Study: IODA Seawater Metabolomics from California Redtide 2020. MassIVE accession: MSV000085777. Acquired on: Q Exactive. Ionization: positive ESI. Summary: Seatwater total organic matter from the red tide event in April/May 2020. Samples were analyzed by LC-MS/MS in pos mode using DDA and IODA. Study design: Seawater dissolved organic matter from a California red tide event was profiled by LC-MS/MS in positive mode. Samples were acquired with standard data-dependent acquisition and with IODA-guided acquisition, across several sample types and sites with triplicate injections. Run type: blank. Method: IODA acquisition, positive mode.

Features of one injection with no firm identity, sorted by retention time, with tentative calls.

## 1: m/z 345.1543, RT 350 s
327.145 0.17 = C16H23O7+ loss of H2O | 299.150 0.23 = C15H23O6+ loss of CH2O2 | 245.138 0.50 = C12H21O5+ | 227.128 0.29 = C12H19O4+ | 189.112 0.62 = C9H17O4+ | 175.060 0.24 = C7H11O5+ | 171.102 0.26 = C9H15O3+ | 169.086 0.11 = C9H13O3+ | 153.091 0.11 = C9H13O2+ | 135.081 0.10 = C9H11O+ | 125.096 1.00 = C8H13O+ | 125.060 0.09 = C7H9O2+ | 123.081 0.20 | 115.076 0.11 = C6H11O2+ | 111.081 0.12 = C7H11O+ | 109.101 0.11 = C8H13+ | 107.086 0.27 = C8H11+ | 101.024 0.41 = C4H5O3+ | 97.102 0.75 = C7H13+ | 97.065 0.18 = C6H9O+ | 83.086 0.18 = C6H11+ | 79.055 0.13 = C6H7+
Assignment: Ion formula probably C16H25O8+.

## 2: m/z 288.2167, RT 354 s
253.144 0.44 | 253.107 0.19 | 235.133 0.22 | 213.112 0.24 | 195.102 0.25 | 193.122 0.22 = C12H17O2+ loss of C3H13NO2 | 191.106 0.24 | 179.107 0.37 | 171.102 0.51 = C9H15O3+ | 169.086 0.31 | 153.091 0.51 = C9H13O2+ | 149.096 0.27 = C10H13O+ | 139.075 0.34 = C8H11O2+ | 135.080 0.16 = C9H11O+ | 125.096 0.16 = C8H13O+ | 123.081 0.50 | 111.081 1.00 = C7H11O+ | 109.065 0.17 = C7H9O+ | 107.086 0.16 = C8H11+ | 97.065 0.21 = C6H9O+ | 95.050 0.24 = C6H7O+ | 93.070 0.29 = C7H9+
Assignment: C15H30NO4+; most likely C15H26O4 as [M+NH4]+. No structure assigned.

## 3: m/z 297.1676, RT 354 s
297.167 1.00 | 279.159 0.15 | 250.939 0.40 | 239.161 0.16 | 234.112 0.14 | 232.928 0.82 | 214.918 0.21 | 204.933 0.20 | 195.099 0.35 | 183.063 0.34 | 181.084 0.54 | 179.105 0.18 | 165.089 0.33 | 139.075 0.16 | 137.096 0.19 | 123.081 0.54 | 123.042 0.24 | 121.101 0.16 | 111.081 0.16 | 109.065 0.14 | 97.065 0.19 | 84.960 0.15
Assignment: Neutral losses: H2O to 279.159. No confident formula. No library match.

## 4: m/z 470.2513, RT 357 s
470.252 0.20 = C20H41NO9P+ precursor | 452.242 0.09 = C20H39NO8P+ loss of H2O | 184.073 1.00 = C5H15NO4P+ | 125.000 0.06 = C2H6O4P+ | 104.107 0.78 = C5H14NO+ | 86.097 0.16 = C5H12N+
Assignment: Tentatively the lipid LPC 12:1;O2 (C20H40NO9P, [M+H]+).

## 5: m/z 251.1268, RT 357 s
251.126 1.00 = C12H20NaO4+ precursor | 233.117 0.14 | 209.117 0.20 = C12H17O3+ loss of H3NaO | 205.122 0.08 | 193.086 0.09 | 191.106 0.16 | 177.091 0.08 = C11H13O2+ loss of CH7NaO2 | 167.107 0.64 = C10H15O2+ loss of C2H5NaO2 | 163.112 0.12 = C11H15O+ loss of CH5NaO3 | 163.073 0.09 = C8H12NaO2+ loss of C4H8O2 | 153.055 0.12 = C8H9O3+ loss of C4H11NaO | 151.075 0.11 = C9H11O2+ | 149.096 0.17 = C10H13O+ | 139.112 0.10 = C9H15O+ | 123.117 0.10 = C9H15+ | 123.081 0.18 | 123.042 0.11 = C5H8NaO2+ | 121.101 0.14 | 111.044 0.12 = C6H7O2+ | 109.065 0.09 = C7H9O+ | 107.086 0.08 = C8H11+ | 97.065 0.08 = C6H9O+
Assignment: C12H20NaO4+; most likely C12H20O4 as [M+Na]+. No structure assigned.

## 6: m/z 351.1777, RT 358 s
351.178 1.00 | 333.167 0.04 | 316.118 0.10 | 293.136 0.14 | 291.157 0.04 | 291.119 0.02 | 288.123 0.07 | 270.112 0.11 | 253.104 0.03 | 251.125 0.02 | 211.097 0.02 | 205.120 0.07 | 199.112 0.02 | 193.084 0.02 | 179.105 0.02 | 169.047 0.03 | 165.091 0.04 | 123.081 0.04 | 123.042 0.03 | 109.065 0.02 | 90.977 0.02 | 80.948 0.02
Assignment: Neutral losses: H2O to 333.167, C2H4O2 to 291.157, C6H10O4 to 205.120. No confident formula. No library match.

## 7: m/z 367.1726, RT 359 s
367.172 1.00 = C17H28NaO7+ precursor | 349.161 0.04 = C17H26NaO6+ loss of H2O | 309.164 0.03 | 309.131 0.16 = C14H22NaO6+ loss of C3H6O | 307.151 0.13 = C15H24NaO5+ loss of C2H4O2 | 253.105 0.05 = C11H18NaO5+ | 249.109 0.10 = C12H18NaO4+ | 231.096 0.03 | 231.060 0.16 | 197.078 0.05 = C8H14NaO4+ | 193.084 0.03 = C9H14NaO3+ | 191.067 0.03 | 190.002 0.04 | 181.083 0.03 = C8H14NaO3+ | 171.992 0.07 | 163.073 0.03 = C8H12NaO2+ | 123.081 0.08 | 123.042 0.06 = C5H8NaO2+ | 121.063 0.03 = C6H10NaO+ | 111.080 0.03 = C7H11O+ | 109.065 0.03 = C7H9O+ | 95.086 0.03 = C7H11+
Assignment: Ion formula probably C17H28NaO7+.

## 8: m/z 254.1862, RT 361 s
254.186 1.00 = C13H24N3O2+ precursor | 236.176 0.41 = C13H22N3O+ loss of H2O | 236.139 0.07 | 212.165 0.09 = C12H22NO2+ loss of CH2N2 | 208.181 0.84 = C12H22N3+ loss of CH2O2 | 196.105 0.18 | 195.102 0.06 | 194.126 0.10 | 180.113 0.27 = C9H14N3O+ loss of C4H10O | 176.115 0.09 | 154.094 0.15 | 153.091 0.09 = C9H13O2+ | 152.116 0.07 | 138.063 0.07 | 136.084 0.07 | 124.084 0.18 | 123.081 0.15 | 113.060 0.06 = C6H9O2+ | 112.084 0.07 | 111.081 0.10 = C7H11O+ | 108.089 0.07 | 107.086 0.07 = C8H11+
Assignment: C13H24N3O2+; most likely C13H23N3O2 as [M+H]+. No structure assigned.

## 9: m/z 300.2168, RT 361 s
283.154 0.47 | 265.143 0.91 | 247.133 0.32 | 237.149 0.59 = C14H21O3+ loss of C2H9NO | 237.112 1.00 | 225.112 0.96 | 223.133 0.32 = C13H19O3+ loss of C3H11NO | 219.138 0.46 = C14H19O2+ loss of C2H11NO2 | 205.122 0.35 = C13H17O2+ loss of C3H13NO2 | 195.138 0.29 = C12H19O2+ | 195.101 0.21 | 193.086 0.31 | 179.107 0.35 | 177.127 0.56 | 165.091 0.24 = C10H13O2+ | 159.117 0.22 = C12H15+ | 151.075 0.24 = C9H11O2+ | 135.080 0.31 = C9H11O+ | 123.081 0.84 | 113.060 0.33 = C6H9O2+ | 109.065 0.30 = C7H9O+ | 97.029 0.28 = C5H5O2+
Assignment: C16H30NO4+; most likely C16H26O4 as [M+NH4]+. No structure assigned.

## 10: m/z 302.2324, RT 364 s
284.258 0.31 | 267.159 0.47 | 249.148 0.24 | 225.112 0.19 | 221.154 0.25 = C14H21O2+ loss of C2H11NO2 | 209.117 1.00 | 179.107 0.36 | 169.086 0.52 | 167.070 0.48 | 165.091 0.18 = C10H13O2+ | 163.112 0.21 = C11H15O+ | 139.075 0.17 = C8H11O2+ | 137.096 0.23 | 135.080 0.70 = C9H11O+ | 123.081 0.60 | 121.101 0.17 | 113.060 0.34 = C6H9O2+ | 111.081 0.21 = C7H11O+ | 111.044 0.17 = C6H7O2+ | 109.065 0.26 = C7H9O+ | 106.087 0.17 | 97.065 0.30 = C6H9O+
Assignment: Ion formula probably C16H32NO4+.

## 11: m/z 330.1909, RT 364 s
269.173 0.33 | 255.123 0.35 = C13H19O5+ loss of C3H9NO | 251.165 0.34 = C15H23O3+ loss of CH5NO3 | 213.112 0.50 = C11H17O4+ | 195.101 0.29 = C11H15O3+ | 193.122 0.31 = C12H17O2+ | 169.086 0.69 = C9H13O3+ | 153.091 0.30 = C9H13O2+ | 139.075 0.34 = C8H11O2+ | 127.075 0.28 = C7H11O2+ | 123.081 1.00 | 121.101 0.32 | 115.076 0.58 = C6H11O2+ | 111.081 0.55 = C7H11O+ | 111.044 0.26 = C6H7O2+ | 109.102 0.28 = C8H13+ | 109.065 0.87 = C7H9O+ | 107.086 0.26 = C8H11+ | 101.060 0.26 = C5H9O2+ | 99.044 0.39 = C5H7O2+ | 97.065 0.95 = C6H9O+ | 95.086 0.33 = C7H11+
Assignment: Ion formula probably C16H28NO6+.

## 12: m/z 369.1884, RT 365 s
369.188 1.00 = C17H30NaO7+ precursor | 311.182 0.05 = C15H28NaO5+ loss of C2H2O2 | 311.146 0.05 = C14H24NaO6+ loss of C3H6O | 309.168 0.05 = C15H26NaO5+ loss of C2H4O2 | 295.152 0.08 = C14H24NaO5+ loss of C3H6O2 | 269.136 0.05 = C12H22NaO5+ | 255.120 0.27 = C11H20NaO5+ | 237.108 0.05 | 223.094 0.11 = C10H16NaO4+ | 197.078 0.60 = C8H14NaO4+ | 195.101 0.06 = C9H16NaO3+ | 181.084 0.12 = C8H14NaO3+ | 179.105 0.23 = C9H16NaO2+ | 165.090 0.05 | 139.074 0.10 = C6H12NaO2+ | 139.037 0.06 = C5H8NaO3+ | 137.058 0.07 = C6H10NaO2+ | 123.081 0.13 | 123.042 0.16 = C5H8NaO2+ | 109.065 0.06 = C7H9O+ | 97.065 0.09 = C6H9O+ | 95.086 0.06 = C7H11+
Assignment: C17H30NaO7+; most likely C17H30O7 as [M+Na]+. No structure assigned.

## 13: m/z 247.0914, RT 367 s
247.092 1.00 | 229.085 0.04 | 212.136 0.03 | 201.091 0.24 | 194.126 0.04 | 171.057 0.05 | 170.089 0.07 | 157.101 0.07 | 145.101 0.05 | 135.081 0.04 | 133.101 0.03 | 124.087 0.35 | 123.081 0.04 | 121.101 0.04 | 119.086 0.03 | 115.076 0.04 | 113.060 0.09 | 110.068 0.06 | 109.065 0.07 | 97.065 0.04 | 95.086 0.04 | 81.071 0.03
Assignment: By mass alone: 157.101 C12H13+, 145.101 C11H13+, 133.101 C10H13+, 119.086 C9H11+, 95.086 C7H11+, 81.071 C6H9+. No confident formula. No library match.

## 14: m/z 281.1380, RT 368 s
281.137 0.83 = C15H21O5+ precursor | 263.164 0.44 | 263.128 0.14 = C15H19O4+ loss of H2O | 235.132 0.06 = C14H19O3+ loss of CH2O2 | 223.130 0.07 | 223.096 0.27 = C12H15O4+ loss of C3H6O | 221.117 0.11 = C13H17O3+ loss of C2H4O2 | 193.122 0.09 = C12H17O2+ loss of C3H4O3 | 179.107 0.07 = C11H15O2+ | 175.112 0.13 = C12H15O+ | 151.076 0.29 = C9H11O2+ | 139.075 0.09 = C8H11O2+ | 137.060 0.06 = C8H9O2+ | 135.080 0.09 = C9H11O+ | 123.081 1.00 | 121.101 0.07 | 113.060 0.07 = C6H9O2+ | 111.081 0.09 = C7H11O+ | 111.044 0.12 = C6H7O2+ | 109.065 0.15 = C7H9O+ | 107.086 0.09 = C8H11+ | 97.065 0.07 = C6H9O+
Assignment: C15H21O5+; most likely C15H20O5 as [M+H]+. No structure assigned.
Chance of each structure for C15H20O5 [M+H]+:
  Phaseic acid, CC(C=CC1(O)C2(C)COC1(C)CC(=O)C2)=CC(=O)O: 0.10
  none of these: 0.90

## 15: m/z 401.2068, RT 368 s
401.207 1.00 = C22H29N2O5+ precursor | 234.113 0.48 = C13H16NO3+ | 173.096 0.26 = C12H13O+ | 161.096 0.12 = C11H13O+ | 155.085 0.01 | 147.081 0.04 = C10H11O+ | 145.101 0.03 = C11H13+ | 135.081 0.19 = C9H11O+ | 125.060 0.01 | 123.081 0.04 | 111.081 0.02 | 109.065 0.02 | 107.049 0.02 | 105.070 0.02 | 100.040 0.04 = C4H6NO2+ | 97.065 0.04 = C6H9O+ | 93.071 0.02
Assignment: C22H29N2O5+; most likely C22H28N2O5 as [M+H]+. No structure assigned.
Chance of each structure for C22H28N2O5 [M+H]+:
  CC(Cc1ccc(OCC2CNC(=O)O2)cc1)NCC(O)COc1ccccc1 (in silico): 0.20
  none of these: 0.80

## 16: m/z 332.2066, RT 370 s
297.134 0.19 | 291.121 0.74 | 279.159 0.17 = C16H23O4+ loss of 2 H2O + NH3 | 169.086 0.34 = C9H13O3+ | 153.127 0.35 = C10H17O+ | 153.091 0.26 = C9H13O2+ | 139.075 0.20 = C8H11O2+ | 137.096 0.23 | 135.117 1.00 = C10H15+ | 125.060 0.18 = C7H9O2+ | 123.081 0.44 | 121.101 0.19 | 115.076 0.20 = C6H11O2+ | 113.060 0.25 = C6H9O2+ | 111.081 0.38 = C7H11O+ | 109.102 0.25 = C8H13+ | 109.065 0.29 = C7H9O+ | 107.086 0.34 = C8H11+ | 99.045 0.25 = C5H7O2+ | 97.065 0.43 = C6H9O+ | 95.086 0.59 = C7H11+ | 93.070 0.21 = C7H9+
Assignment: C16H30NO6+; most likely C16H26O6 as [M+NH4]+. No structure assigned.

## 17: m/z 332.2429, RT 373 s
291.121 1.00 | 269.175 0.46 = C15H25O4+ loss of C2H9NO | 213.112 0.88 | 211.133 0.62 | 195.102 0.34 | 169.086 0.37 = C9H13O3+ | 155.071 0.29 = C8H11O3+ | 153.128 0.31 = C10H17O+ | 153.091 0.53 = C9H13O2+ | 135.117 0.92 = C10H15+ | 125.060 0.59 = C7H9O2+ | 123.081 0.87 | 113.060 0.42 = C6H9O2+ | 111.081 0.82 = C7H11O+ | 109.102 0.43 = C8H13+ | 109.065 0.34 = C7H9O+ | 107.086 0.43 = C8H11+ | 99.081 0.38 = C6H11O+ | 99.045 0.37 = C5H7O2+ | 97.065 0.59 = C6H9O+ | 95.086 0.59 = C7H11+ | 93.070 0.31 = C7H9+
Assignment: Ion formula probably C17H34NO5+.

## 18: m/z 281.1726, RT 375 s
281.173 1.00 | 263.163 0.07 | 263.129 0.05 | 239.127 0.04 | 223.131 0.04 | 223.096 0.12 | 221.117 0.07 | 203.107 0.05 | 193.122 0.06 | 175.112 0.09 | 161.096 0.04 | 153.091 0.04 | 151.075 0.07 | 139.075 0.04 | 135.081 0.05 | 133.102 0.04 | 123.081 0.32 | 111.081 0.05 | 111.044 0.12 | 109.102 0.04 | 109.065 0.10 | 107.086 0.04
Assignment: Neutral losses: H2O to 263.163, C3H6 to 239.127. By mass alone: 109.102 C8H13+. Formula candidates: C10H26N4O3P+ 0.37. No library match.

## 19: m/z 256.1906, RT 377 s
250.939 0.14 | 239.128 0.59 | 232.928 0.30 | 221.117 0.41 | 193.122 0.35 = C12H17O2+ loss of C2H9NO | 180.110 0.16 | 176.939 0.10 | 175.112 0.16 = C12H15O+ loss of C2H11NO2 | 160.120 0.11 | 138.099 0.18 | 137.096 0.11 | 124.084 0.32 | 123.081 0.36 | 121.102 0.21 | 111.081 0.43 = C7H11O+ | 111.044 1.00 = C6H7O2+ | 109.065 0.18 = C7H9O+ | 99.044 0.14 = C5H7O2+ | 98.069 0.10 | 97.065 0.16 = C6H9O+ | 96.089 0.11 | 95.086 0.10 = C7H11+
Assignment: C14H26NO3+; most likely C14H22O3 as [M+NH4]+. No structure assigned.

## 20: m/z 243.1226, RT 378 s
225.149 0.05 | 207.138 0.08 | 183.102 0.08 = C10H15O3+ loss of C2H4O2 | 169.086 0.42 = C9H13O3+ loss of C3H6O2 | 165.091 0.08 = C10H13O2+ loss of C2H6O3 | 155.106 0.06 = C9H15O2+ loss of C3H4O3 | 147.081 0.05 = C10H11O+ loss of C2H8O4 | 141.091 0.07 = C8H13O2+ | 137.096 0.14 | 127.075 0.07 = C7H11O2+ | 123.081 0.45 | 121.102 0.08 | 119.086 0.07 = C9H11+ | 113.060 0.06 = C6H9O2+ | 111.044 0.11 = C6H7O2+ | 109.101 0.06 = C8H13+ | 109.065 1.00 = C7H9O+ | 107.086 0.05 = C8H11+ | 97.065 0.11 = C6H9O+ | 95.086 0.22 = C7H11+ | 81.070 0.26 = C6H9+ | 79.055 0.06 = C6H7+
Assignment: C12H19O5+; most likely C12H18O5 as [M+H]+. No structure assigned.

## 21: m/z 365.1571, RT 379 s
365.157 1.00 = C17H26NaO7+ precursor | 347.184 0.05 | 347.146 0.04 = C17H24NaO6+ loss of H2O | 319.189 0.03 | 307.152 0.10 = C15H24NaO5+ loss of C2H2O2 | 307.115 0.10 = C14H20NaO6+ loss of C3H6O | 305.168 0.03 | 305.136 0.15 = C15H22NaO5+ loss of C2H4O2 | 277.177 0.03 = C15H26NaO3+ loss of C2O4 | 277.142 0.03 = C14H22NaO4+ loss of C3H4O3 | 251.089 0.03 = C11H16NaO5+ | 221.115 0.02 = C11H18NaO3+ | 219.100 0.06 = C11H16NaO3+ | 169.047 0.33 = C6H10NaO4+ | 137.096 0.05 | 135.081 0.03 = C9H11O+ | 123.080 0.09 | 123.042 0.03 = C5H8NaO2+ | 121.101 0.02 | 109.065 0.03 = C7H9O+ | 97.065 0.04 = C6H9O+ | 81.070 0.03 = C6H9+
Assignment: C17H26NaO7+; most likely C17H26O7 as [M+Na]+. No structure assigned.

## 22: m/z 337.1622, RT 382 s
337.162 1.00 = C16H26NaO6+ precursor | 319.152 0.08 = C16H24NaO5+ loss of H2O | 279.157 0.16 = C14H24NaO4+ loss of C2H2O2 | 279.121 0.15 = C13H20NaO5+ loss of C3H6O | 277.141 0.24 = C14H22NaO4+ loss of C2H4O2 | 221.115 0.07 = C11H18NaO3+ | 219.100 0.08 = C11H16NaO3+ | 183.063 0.05 = C7H12NaO4+ | 179.107 0.04 = C11H15O2+ | 177.089 0.04 = C9H14NaO2+ | 167.032 0.05 = C6H8NaO4+ | 161.095 0.03 = C9H14NaO+ | 151.075 0.04 = C9H11O2+ | 139.075 0.03 = C8H11O2+ | 125.060 0.04 = C7H9O2+ | 123.081 0.12 | 123.042 0.04 = C5H8NaO2+ | 109.065 0.07 = C7H9O+ | 107.086 0.04 = C8H11+ | 101.060 0.05 = C5H9O2+ | 97.065 0.04 = C6H9O+ | 95.086 0.05 = C7H11+
Assignment: C16H26NaO6+; most likely C16H26O6 as [M+Na]+. No structure assigned.
